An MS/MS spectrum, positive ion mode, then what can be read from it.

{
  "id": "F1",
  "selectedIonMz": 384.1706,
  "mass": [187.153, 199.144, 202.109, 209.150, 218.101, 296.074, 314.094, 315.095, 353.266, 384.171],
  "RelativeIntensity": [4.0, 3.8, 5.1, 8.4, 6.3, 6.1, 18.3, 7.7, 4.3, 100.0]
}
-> Best ion formula, uncertain: C24H22N3O2+. It comes off at 7.8 min.

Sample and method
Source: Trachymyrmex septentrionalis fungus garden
Acquired on: maXis
Sample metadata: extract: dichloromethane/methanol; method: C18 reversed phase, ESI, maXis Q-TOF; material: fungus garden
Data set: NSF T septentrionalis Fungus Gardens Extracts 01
